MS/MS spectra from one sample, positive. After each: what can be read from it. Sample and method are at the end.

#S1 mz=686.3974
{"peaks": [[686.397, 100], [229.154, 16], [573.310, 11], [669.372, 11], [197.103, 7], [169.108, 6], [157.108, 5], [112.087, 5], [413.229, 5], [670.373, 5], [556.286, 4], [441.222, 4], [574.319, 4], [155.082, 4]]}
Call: Tentatively CCC(C)C(NC(=O)C1CCCN1C(=O)C(Cc1ccccc1)NC(=O)C1CCCN1C(=O)CNC(=O)C(N)CCCNC(=N)N)C(=O)O or a related isomer (C33H51N9O7, [M+H]+). Likely class: Polypeptides. Observed at 4.5 min.
Chance of each structure for C33H51N9O7 [M+H]+: CCC(C)C(NC(=O)C1CCCN1C(=O)C(Cc1ccccc1)NC(=O)C1CCCN1C(=O)CNC(=O)C(N)CCCNC(=N)N)C(=O)O, p=0.61 | CC(C)CC(NC(=O)C1CCCN1C(=O)C(Cc1ccccc1)NC(=O)C1CCCN1C(=O)CNC(=O)C(N)CCCNC(=N)N)C(=O)O (in silico), p=0.03 | other, p=0.36
Peak assignments: 112.087: C5H10N3+ | 155.082: C7H11N2O2+ | 157.108: C6H13N4O+ | 169.108: C7H13N4O+ | 556.286: C27H38N7O6+ (C6H14N2O lost) | 573.310: C28H41N6O7+ (C5H11N3 lost) | 669.372: C33H49N8O7+ (NH3 lost) | 686.397: precursor

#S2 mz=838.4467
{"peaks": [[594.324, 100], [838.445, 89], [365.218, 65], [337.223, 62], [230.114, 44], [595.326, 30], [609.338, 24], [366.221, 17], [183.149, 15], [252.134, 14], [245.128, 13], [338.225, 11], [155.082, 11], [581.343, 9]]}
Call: Tentatively CCC(C)C(NC(=O)C1CCCN1C(=O)CNC(=O)C1CCCN1C(=O)C(Cc1ccccc1)NC(=O)C1CCCN1)C(=O)N1CCCC1C(=O)NC(CC(N)=O)C(=O)O or a related isomer (C41H59N9O10, [M+H]+). Likely class: Peptidomimetics. Observed at 4.5 min.
Chance of each structure for C41H59N9O10 [M+H]+: CCC(C)C(NC(=O)C1CCCN1C(=O)CNC(=O)C1CCCN1C(=O)C(Cc1ccccc1)NC(=O)C1CCCN1)C(=O)N1CCCC1C(=O)NC(CC(N)=O)C(=O)O, p=0.52 | CC(C)CC(NC(=O)C1CCCN1C(=O)CNC(=O)C1CCCN1C(=O)C(Cc1ccccc1)NC(=O)C1CCCN1)C(=O)N1CCCC1C(=O)NC(CC(N)=O)C(=O)O (in silico), p=0.05 | other, p=0.43
Peak assignments: 155.082: C7H11N2O2+ | 183.149: C10H19N2O+ | 838.445: precursor

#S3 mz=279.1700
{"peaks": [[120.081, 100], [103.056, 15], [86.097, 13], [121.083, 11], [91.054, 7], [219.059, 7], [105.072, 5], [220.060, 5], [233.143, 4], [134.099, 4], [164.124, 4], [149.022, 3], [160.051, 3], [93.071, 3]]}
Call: Tentatively 2-[[(2S)-2-amino-3-phenylpropanoyl]amino]hexanoic acid, CCCCC(NC(=O)C(N)Cc1ccccc1)C(=O)O or a related isomer (C15H22N2O3, [M+H]+). Likely class: Carboxylic acids and derivatives. Observed at 4.0 min.
Peak assignments: 86.097: C5H12N+ (C10H11NO3 lost) | 91.054: C7H7+ (C8H16N2O3 lost) | 103.056: C8H7+ (C7H16N2O3 lost) | 105.072: C8H9+ (C7H14N2O3 lost) | 120.081: C8H10N+ (C7H13NO3 lost)

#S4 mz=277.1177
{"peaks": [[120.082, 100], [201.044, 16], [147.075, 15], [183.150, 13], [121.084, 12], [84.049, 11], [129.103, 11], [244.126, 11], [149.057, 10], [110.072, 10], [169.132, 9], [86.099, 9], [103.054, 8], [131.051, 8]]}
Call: Ion formula probably C14H17N2O4+. Likely class: Carboxylic acids and derivatives. Observed at 3.8 min.
Chance of each structure for C14H18N2O5 [M+H-H2O]+: Glutamylphenylalanine, NC(CCC(=O)NC(Cc1ccccc1)C(=O)O)C(=O)O, p=0.22 | other, p=0.78
Peak assignments: 103.054: C8H7+ (C6H10N2O4 lost) | 120.082: C8H10N+ (C6H7NO4 lost) | 129.103: C6H13N2O+ (C8H4O3 lost) | 131.051: C9H7O+ (C5H10N2O3 lost) | 149.057: C4H9N2O4+ (C10H8 lost)

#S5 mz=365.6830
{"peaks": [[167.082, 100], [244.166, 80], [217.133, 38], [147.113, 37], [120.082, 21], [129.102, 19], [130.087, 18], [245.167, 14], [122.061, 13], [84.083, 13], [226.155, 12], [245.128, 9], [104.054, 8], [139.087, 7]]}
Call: Low-mass fragments fit 120.082 C8H10N+, 84.083 C5H10N+. Commonly read as 120.082 (phenylalanine immonium), though other structures fit. Formula: undetermined. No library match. Observed at 4.5 min.

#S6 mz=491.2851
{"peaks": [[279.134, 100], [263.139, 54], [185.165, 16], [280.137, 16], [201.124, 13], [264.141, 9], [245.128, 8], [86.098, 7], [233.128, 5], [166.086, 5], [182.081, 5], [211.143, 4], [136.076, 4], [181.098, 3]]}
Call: Likely formula C25H38N4O6 ([M+H]+, ion C25H39N4O6+). This scan alone may not settle the call. Observed at 4.0 min.
Chance of each structure for C25H38N4O6 [M+H]+: CCC(C)C(NC(=O)C(N)C(C)C)C(=O)N1CCCC1C(=O)NC(Cc1ccc(O)cc1)C(=O)O (in silico), p=0.04 | CC(C)CC(N)C(=O)NC(C(=O)N1CCCC1C(=O)NC(Cc1ccc(O)cc1)C(=O)O)C(C)C (in silico), p=0.03 | CCC(C)C(N)C(=O)NC(C(=O)N1CCCC1C(=O)NC(Cc1ccc(O)cc1)C(=O)O)C(C)C (in silico), p=0.03 | other, p=0.90
Peak assignments: 86.098: C5H12N+ | 166.086: C9H12NO2+ | 182.081: C9H12NO3+ | 185.165: C10H21N2O+ | 201.124: C9H17N2O3+

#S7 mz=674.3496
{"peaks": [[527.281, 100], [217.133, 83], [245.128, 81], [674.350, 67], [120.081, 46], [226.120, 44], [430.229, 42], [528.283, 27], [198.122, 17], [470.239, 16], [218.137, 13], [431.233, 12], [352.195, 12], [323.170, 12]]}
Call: [M+H]+ of C32H47N7O9; probably CC(C)C(NC(=O)C(CO)NC(=O)C(CCC(N)=O)NC(=O)C1CCCN1C(=O)C1CCCN1C(=O)C(N)Cc1ccccc1)C(=O)O or a near isomer. Observed at 4.3 min.
Chance of each structure for C32H47N7O9 [M+H]+: CC(C)C(NC(=O)C(CO)NC(=O)C(CCC(N)=O)NC(=O)C1CCCN1C(=O)C1CCCN1C(=O)C(N)Cc1ccccc1)C(=O)O, p=0.73 | other, p=0.27
Peak assignments: 120.081: C8H10N+ | 217.133: C13H17N2O+ | 226.120: C10H16N3O3+ | 245.128: C14H17N2O2+ | 674.350: precursor

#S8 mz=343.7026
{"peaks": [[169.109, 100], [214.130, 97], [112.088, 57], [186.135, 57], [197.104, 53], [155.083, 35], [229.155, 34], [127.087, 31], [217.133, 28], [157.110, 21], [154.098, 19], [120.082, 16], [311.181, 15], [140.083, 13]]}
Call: Formula: undetermined. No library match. Observed at 4.4 min.

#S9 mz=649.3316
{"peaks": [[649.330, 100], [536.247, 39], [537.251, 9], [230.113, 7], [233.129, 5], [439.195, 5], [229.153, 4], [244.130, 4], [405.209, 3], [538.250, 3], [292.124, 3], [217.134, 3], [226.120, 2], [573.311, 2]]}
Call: Tentatively Isoleucine, L-prolyl-phenylalanyl-prolylglycyl-prolyl-, CCC(C)C(NC(=O)C1CCCN1C(=O)CNC(=O)C1CCCN1C(=O)C(Cc1ccccc1)NC(=O)C1CCCN1)C(=O)O or a related isomer (C32H46N6O7, [M+Na]+). Likely class: Polypeptides. Another ion of the same compound would help confirm this. Observed at 4.7 min.

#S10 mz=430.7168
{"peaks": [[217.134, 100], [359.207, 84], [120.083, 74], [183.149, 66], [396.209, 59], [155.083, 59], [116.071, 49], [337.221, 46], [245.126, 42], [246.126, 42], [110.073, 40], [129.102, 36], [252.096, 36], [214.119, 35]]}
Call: Low-mass fragments fit 116.071 C5H10NO2+. Formula: undetermined. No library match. Observed at 4.6 min.

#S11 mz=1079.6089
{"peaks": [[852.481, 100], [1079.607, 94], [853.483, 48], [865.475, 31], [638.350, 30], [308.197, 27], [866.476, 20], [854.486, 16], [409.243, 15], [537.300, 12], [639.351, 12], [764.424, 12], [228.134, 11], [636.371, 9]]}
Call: Tentatively CCC(C)C(NC(=O)C(N)CC(N)=O)C(=O)N1CCCC1C(=O)N1CCCC1C(=O)NC(CC(C)C)C(=O)NC(C(=O)NC(CCC(N)=O)C(=O)NC(C(=O)N1CCCC1C(=O)NC(C(=O)O)C(C)C)C(C)O)C(C)O or a related isomer (C49H82N12O15, [M+H]+). Likely class: Polypeptides. Observed at 4.6 min.
Chance of each structure for C49H82N12O15 [M+H]+: CCC(C)C(NC(=O)C(N)CC(N)=O)C(=O)N1CCCC1C(=O)N1CCCC1C(=O)NC(CC(C)C)C(=O)NC(C(=O)NC(CCC(N)=O)C(=O)NC(C(=O)N1CCCC1C(=O)NC(C(=O)O)C(C)C)C(C)O)C(C)O, p=0.34 | CC(C)CC(NC(=O)C1CCCN1C(=O)C1CCCN1C(=O)C(CC(C)C)NC(=O)C(N)CC(N)=O)C(=O)NC(C(=O)NC(CCC(N)=O)C(=O)NC(C(=O)N1CCCC1C(=O)NC(C(=O)O)C(C)C)C(C)O)C(C)O (in silico), p=0.03 | other, p=0.63

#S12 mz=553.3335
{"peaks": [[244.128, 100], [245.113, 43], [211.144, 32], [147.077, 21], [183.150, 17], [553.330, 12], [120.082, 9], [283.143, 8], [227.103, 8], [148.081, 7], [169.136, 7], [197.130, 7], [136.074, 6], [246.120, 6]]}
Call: Tentatively CC(C)CC(N)C(=O)N1CCCC1C(=O)NC(C(=O)N1CCCC1C(=O)NC(CCC(N)=O)C(=O)O)C(C)C or a related isomer (C26H44N6O7, [M+H]+). Observed at 3.9 min.
Chance of each structure for C26H44N6O7 [M+H]+: CC(C)CC(N)C(=O)N1CCCC1C(=O)NC(C(=O)N1CCCC1C(=O)NC(CCC(N)=O)C(=O)O)C(C)C, p=0.56 | CCC(C)C(N)C(=O)N1CCCC1C(=O)NC(C(=O)N1CCCC1C(=O)NC(CCC(N)=O)C(=O)O)C(C)C (in silico), p=0.05 | other, p=0.39
Peak assignments: 120.082: C8H10N+ | 147.077: C5H11N2O3+ | 169.136: C9H17N2O+ | 183.150: C10H19N2O+ | 197.130: C10H17N2O2+ | 211.144: C11H19N2O2+ | 246.120: C8H16N5O4+ | 553.330: precursor

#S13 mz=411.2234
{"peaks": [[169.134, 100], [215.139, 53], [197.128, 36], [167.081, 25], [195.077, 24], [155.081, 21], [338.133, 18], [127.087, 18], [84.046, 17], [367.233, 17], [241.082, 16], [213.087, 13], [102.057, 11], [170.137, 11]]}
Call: Mass differences fit CO2 to 367.233. Low-mass fragments fit 102.057 C4H8NO2+, 84.046 C4H6NO+. Commonly read as 84.046 (glutamate or glutamine fragment), though other structures fit. Ranked ion formulas (unconfirmed): C19H31N4O6+ (93% of fragment height). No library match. Observed at 4.8 min.

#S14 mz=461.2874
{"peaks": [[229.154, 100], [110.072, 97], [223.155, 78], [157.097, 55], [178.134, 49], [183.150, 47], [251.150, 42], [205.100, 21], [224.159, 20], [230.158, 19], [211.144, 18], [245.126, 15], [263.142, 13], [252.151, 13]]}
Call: Formula: undetermined. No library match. Observed at 4.2 min.

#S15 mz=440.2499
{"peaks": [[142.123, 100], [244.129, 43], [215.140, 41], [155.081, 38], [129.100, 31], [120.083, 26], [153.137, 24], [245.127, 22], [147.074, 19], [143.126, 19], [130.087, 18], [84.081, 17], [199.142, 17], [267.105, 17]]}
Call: Low-mass fragments fit 84.081 C5H10N+. Commonly read as 84.081 (lysine or pipecolate immonium), though other structures fit. Formula: undetermined. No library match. Observed at 4.1 min.

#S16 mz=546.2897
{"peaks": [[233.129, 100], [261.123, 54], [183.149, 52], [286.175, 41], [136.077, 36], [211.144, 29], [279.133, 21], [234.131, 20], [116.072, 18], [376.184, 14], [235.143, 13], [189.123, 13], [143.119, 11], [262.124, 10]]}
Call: Likely formula C27H39N5O7 ([M+H]+, ion C27H40N5O7+). Likely class: Polypeptides. Observed at 4.0 min.
Peak assignments: 116.072: C5H10NO2+ | 136.077: C8H10NO+ | 143.119: C7H15N2O+ | 183.149: C10H19N2O+ | 189.123: C8H17N2O3+ | 211.144: C11H19N2O2+ | 233.129: C13H17N2O2+

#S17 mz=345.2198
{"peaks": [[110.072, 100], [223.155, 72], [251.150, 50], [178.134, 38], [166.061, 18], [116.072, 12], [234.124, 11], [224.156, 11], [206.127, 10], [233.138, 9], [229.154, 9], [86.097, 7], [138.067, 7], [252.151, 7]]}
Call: Probably not a sample metabolite as such: magnesium adduct ion, MgC13H34N2O5Na+. Observed at 4.7 min.

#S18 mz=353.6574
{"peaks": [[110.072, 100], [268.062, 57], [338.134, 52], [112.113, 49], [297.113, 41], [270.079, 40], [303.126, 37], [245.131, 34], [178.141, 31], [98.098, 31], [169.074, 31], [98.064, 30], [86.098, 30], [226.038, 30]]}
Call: Low-mass fragments fit 112.113 C7H14N+, 98.098 C6H12N+, 86.098 C5H12N+. Commonly read as 86.098 (leucine or isoleucine immonium), though other structures fit. Formula: undetermined. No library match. Observed at 4.4 min.

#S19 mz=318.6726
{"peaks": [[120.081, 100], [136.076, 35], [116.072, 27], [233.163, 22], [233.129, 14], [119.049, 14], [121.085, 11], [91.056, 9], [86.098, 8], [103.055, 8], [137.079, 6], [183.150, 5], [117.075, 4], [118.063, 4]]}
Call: Low-mass fragments fit 116.072 C5H10NO2+, 86.098 C5H12N+. Formula: undetermined. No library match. Observed at 4.7 min.

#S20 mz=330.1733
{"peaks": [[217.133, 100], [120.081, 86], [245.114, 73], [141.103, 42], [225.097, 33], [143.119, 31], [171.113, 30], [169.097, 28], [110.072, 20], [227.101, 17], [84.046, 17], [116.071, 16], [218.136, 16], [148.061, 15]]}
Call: Low-mass fragments fit 116.071 C5H10NO2+, 84.046 C4H6NO+. Commonly read as 84.046 (glutamate or glutamine fragment), though other structures fit. Formula: undetermined. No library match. Observed at 4.3 min.

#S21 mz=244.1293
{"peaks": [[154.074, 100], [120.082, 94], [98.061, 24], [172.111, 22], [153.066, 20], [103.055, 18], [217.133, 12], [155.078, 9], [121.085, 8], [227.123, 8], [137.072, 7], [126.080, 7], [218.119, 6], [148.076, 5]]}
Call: Mass differences fit C3H9NO2 to 153.066. Ranked ion formulas (unconfirmed): C10H18N3O4+ (76% of fragment height). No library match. Observed at 4.1 min.

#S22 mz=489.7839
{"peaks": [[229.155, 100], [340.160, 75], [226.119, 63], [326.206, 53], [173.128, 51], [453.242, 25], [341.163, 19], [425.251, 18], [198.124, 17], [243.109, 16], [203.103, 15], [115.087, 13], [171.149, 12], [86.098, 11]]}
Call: Low-mass fragments fit 115.087 C5H11N2O+, 86.098 C5H12N+. Formula: undetermined. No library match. Observed at 4.8 min.

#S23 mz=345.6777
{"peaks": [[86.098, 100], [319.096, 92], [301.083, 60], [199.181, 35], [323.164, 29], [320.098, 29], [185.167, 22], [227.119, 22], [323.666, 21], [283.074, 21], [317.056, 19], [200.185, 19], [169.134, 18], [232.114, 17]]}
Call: Low-mass fragments fit 86.098 C5H12N+. Commonly read as 86.098 (leucine or isoleucine immonium), though other structures fit. Formula: undetermined. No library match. Observed at 4.2 min.

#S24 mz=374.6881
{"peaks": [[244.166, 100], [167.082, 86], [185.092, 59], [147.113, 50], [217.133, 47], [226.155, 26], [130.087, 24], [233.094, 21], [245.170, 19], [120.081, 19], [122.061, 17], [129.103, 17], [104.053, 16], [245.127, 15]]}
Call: Formula: undetermined. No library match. Observed at 3.9 min.

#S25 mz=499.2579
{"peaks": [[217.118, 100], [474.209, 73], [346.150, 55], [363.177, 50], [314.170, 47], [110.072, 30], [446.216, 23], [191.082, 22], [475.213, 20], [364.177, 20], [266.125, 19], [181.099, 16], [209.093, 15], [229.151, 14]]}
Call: Formula: undetermined. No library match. Observed at 4.0 min.

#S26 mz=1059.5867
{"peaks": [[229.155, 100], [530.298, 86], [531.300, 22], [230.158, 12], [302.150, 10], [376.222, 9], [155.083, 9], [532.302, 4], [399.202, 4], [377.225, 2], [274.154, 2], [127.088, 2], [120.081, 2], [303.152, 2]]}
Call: Ion formula C54H79N10O12+; adduct and structure open. Observed at 4.8 min.

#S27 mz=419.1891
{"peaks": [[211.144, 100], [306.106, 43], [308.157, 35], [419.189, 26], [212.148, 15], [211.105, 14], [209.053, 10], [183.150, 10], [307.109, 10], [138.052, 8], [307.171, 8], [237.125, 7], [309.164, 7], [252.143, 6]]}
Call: Likely formula C18H28N4O6 ([M+Na]+, ion C18H28N4NaO6+). This scan alone may not settle the call. Observed at 3.8 min.
Chance of each structure for C18H28N4O6 [M+Na]+: CCC(C)C(NC(=O)C1CCCN1C(=O)CNC(=O)C1CCC(=O)N1)C(=O)O (in silico), p=0.11 | CC(C)CC(NC(=O)C1CCCN1C(=O)CNC(=O)C1CCC(=O)N1)C(=O)O (in silico), p=0.03 | other, p=0.86
Peak assignments: 183.150: C10H19N2O+ | 252.143: C10H22NO6+ (C8H6N3Na lost) | 306.106: C12H17N3NaO5+ (C6H11NO lost) | 308.157: C13H23N3NaO4+ (C5H5NO2 lost) | 419.189: precursor

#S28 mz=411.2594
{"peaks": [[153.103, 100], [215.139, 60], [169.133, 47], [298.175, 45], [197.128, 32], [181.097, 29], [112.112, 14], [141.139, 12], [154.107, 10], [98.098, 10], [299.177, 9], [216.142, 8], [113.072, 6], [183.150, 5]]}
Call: Likely formula C20H34N4O5 ([M+H]+, ion C20H35N4O5+). Observed at 3.9 min.
Peak assignments: 98.098: C6H12N+ | 112.112: C7H14N+ | 113.072: C5H9N2O+ | 141.139: C8H17N2+ | 153.103: C8H13N2O+ | 169.133: C9H17N2O+ | 181.097: C9H13N2O2+ | 183.150: C10H19N2O+ | 197.128: C10H17N2O2+ | 215.139: C10H19N2O3+ (C10H16N2O2 lost) | 298.175: C14H24N3O4+ (C6H11NO lost)

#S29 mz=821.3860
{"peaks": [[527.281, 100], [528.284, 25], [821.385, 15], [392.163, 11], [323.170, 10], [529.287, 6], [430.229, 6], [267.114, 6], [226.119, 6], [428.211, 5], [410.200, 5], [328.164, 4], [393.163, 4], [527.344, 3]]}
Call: Likely formula C37H56N8O11S ([M+H]+, ion C37H57N8O11S+). Observed at 4.4 min.
Chance of each structure for C37H56N8O11S [M+H]+: CC(C)C(NC(=O)C(CO)NC(=O)C(CCC(N)=O)NC(=O)C1CCCN1C(=O)C1CCCN1C(=O)C(Cc1ccccc1)NC(=O)C(N)CCS(C)=O)C(=O)O (in silico), p=0.14 | other, p=0.86
Peak assignments: 226.119: C10H16N3O3+ | 821.385: precursor

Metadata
Mass spectrometer: maxis
Preparation in this study: Untargeted reversed-phase C18 HRLC-MS/MS on a Bruker maxis instrument.
Medium: CA-MHB
Run type: medium control
Study: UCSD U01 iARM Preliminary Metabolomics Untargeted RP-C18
